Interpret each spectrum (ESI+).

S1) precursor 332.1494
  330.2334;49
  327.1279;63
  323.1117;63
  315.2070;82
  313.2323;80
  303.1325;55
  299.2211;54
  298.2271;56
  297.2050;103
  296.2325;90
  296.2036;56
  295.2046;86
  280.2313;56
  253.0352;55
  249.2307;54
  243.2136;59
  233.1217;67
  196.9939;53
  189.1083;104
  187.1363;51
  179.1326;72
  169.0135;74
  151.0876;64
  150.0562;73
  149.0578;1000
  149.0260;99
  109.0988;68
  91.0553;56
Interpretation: Best ion formula, uncertain: C18H22NO5+. A better scan would help confirm this. Confidence 0.82. Elutes at 5.0 min.
Fragment ions: 91.0553: C7H7+; 149.0578: C9H9O2+; 150.0562: C8H8NO2+; 169.0135: C7H5O5+

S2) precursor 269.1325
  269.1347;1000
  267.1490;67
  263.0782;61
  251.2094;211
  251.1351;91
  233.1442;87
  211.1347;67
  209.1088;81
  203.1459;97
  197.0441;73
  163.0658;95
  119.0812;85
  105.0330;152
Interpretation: Best ion formula, uncertain: C12H22NaO5+. Another ion of the same compound would help confirm this. Elutes at 4.9 min.

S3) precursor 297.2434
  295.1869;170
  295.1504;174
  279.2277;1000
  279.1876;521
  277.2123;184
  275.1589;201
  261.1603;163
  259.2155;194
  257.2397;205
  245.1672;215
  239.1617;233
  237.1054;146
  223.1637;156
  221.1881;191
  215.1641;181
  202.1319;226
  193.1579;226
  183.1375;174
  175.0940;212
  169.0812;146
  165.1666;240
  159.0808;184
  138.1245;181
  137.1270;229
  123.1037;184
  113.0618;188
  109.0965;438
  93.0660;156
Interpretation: The ion is C18H33O3+. A better scan would help confirm this. Much of the strong signal is not assigned to this ion. Elutes at 4.8 min.

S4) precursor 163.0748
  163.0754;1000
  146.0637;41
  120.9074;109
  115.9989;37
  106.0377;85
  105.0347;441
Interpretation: Ion C10H11O2+, likely [M+H]+ of C10H10O2; structure open. Confidence 0.86. Elutes at 4.7 min.
Fragment ions: 105.0347: C7H5O+ loss of C3H6O; 163.0754: precursor
Ranked candidates for C10H10O2 [M+H]+: Benzoylacetone, CC(=O)CC(=O)c1ccccc1, p=0.38; Allyl benzoate, C=CCOC(=O)c1ccccc1, p=0.12; 1-(7-methoxycyclohepta-1,3,4,6-tetraen-1-yl)ethanone, COC1=CC=C=CC=C1C(C)=O, p=0.08; none of these, p=0.42

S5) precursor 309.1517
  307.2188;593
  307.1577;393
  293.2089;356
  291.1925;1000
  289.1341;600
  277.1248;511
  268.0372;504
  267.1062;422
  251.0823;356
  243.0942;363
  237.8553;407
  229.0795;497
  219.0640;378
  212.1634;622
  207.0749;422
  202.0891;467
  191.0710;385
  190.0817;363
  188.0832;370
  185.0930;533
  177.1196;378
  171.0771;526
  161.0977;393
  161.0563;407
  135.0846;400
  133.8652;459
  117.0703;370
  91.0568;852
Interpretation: Neutral losses: CH4O to 277.1248, C3H6 to 267.1062. Elutes at 4.8 min.

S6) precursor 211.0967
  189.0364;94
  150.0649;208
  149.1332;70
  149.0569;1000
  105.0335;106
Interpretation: Best ion formula, uncertain: C11H15O4+. Much of the strong signal is not assigned to this ion. Elutes at 5.0 min.

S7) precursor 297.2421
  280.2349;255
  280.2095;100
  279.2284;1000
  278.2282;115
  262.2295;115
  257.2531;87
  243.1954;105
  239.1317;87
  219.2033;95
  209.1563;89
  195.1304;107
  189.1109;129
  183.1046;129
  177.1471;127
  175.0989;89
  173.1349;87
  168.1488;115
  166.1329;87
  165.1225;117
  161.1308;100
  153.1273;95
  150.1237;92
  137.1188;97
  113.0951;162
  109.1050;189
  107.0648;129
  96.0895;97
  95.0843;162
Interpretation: The ion is C18H33O3+. A better scan would help confirm this. Elutes at 4.8 min.

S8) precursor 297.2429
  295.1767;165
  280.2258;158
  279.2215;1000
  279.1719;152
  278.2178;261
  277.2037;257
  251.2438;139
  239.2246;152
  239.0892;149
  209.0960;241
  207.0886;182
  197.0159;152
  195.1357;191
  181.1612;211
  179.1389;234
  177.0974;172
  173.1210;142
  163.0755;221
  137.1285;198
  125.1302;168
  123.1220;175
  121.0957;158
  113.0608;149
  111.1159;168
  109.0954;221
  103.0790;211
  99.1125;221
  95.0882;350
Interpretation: Best ion formula, uncertain: C18H33O3+. A better scan would help confirm this. Much of the strong signal is not assigned to this ion. Elutes at 4.8 min.

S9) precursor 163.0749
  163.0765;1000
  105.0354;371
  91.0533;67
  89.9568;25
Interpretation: The ion is C10H11O2+. A better scan would help confirm this. Elutes at 4.7 min.

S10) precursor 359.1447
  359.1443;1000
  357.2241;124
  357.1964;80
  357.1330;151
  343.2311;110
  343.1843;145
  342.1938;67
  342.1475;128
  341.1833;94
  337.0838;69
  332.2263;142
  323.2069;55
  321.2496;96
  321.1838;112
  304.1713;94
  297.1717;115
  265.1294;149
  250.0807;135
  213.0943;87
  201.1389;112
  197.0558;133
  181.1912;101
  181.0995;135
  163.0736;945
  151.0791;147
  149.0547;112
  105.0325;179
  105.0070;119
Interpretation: The ion is C20H23O6+. A better scan would help confirm this. Elutes at 5.0 min.

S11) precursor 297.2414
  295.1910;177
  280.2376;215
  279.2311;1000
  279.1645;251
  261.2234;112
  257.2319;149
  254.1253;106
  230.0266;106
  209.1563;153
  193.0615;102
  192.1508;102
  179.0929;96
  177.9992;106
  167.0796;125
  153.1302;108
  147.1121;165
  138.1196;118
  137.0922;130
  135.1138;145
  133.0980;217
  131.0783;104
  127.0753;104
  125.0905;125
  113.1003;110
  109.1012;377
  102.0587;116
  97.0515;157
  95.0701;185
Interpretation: The ion is C18H33O3+. Much of the strong signal is not assigned to this ion. Elutes at 4.8 min.

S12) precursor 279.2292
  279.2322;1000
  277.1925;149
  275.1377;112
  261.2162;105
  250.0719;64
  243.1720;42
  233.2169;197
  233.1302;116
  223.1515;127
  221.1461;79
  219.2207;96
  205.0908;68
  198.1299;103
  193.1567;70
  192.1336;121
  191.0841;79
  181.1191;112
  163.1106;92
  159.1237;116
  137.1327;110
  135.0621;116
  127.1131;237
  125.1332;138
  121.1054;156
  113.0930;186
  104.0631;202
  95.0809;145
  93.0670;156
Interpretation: Best ion formula, uncertain: C18H31O2+. A better scan would help confirm this. Elutes at 4.9 min.

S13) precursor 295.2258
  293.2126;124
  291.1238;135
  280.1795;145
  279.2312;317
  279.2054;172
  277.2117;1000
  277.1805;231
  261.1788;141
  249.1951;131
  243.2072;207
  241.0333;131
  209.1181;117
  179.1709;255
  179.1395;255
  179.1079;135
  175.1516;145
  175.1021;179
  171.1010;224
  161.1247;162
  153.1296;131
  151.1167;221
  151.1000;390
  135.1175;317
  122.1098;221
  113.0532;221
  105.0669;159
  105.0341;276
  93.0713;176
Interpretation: Best ion formula, uncertain: C18H31O3+. Elutes at 5.0 min.

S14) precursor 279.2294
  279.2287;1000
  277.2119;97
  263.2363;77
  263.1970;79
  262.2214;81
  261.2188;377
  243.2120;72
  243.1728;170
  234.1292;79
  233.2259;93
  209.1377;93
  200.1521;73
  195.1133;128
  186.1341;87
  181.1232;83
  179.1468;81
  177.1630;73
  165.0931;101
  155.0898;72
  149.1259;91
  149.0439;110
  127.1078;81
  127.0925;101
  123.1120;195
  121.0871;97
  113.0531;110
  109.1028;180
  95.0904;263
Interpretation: Best ion formula, uncertain: C18H31O2+. Elutes at 4.9 min.

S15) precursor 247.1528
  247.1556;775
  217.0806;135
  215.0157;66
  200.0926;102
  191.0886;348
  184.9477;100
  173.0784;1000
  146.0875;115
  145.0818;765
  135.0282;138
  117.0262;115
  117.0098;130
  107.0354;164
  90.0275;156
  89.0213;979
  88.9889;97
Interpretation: The ion is C12H23O5+. A better scan would help confirm this. Much of the strong signal is not assigned to this ion. Elutes at 4.8 min.

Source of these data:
Source given for the study: environmental samples
Mass spectrometer: maXis
Sample: setting: semi-arid steppe facility; method: reverse phase C18, positive ESI, maXis II; material: soil swab near human cadaver; treatment: cadaver decomposition
Dataset: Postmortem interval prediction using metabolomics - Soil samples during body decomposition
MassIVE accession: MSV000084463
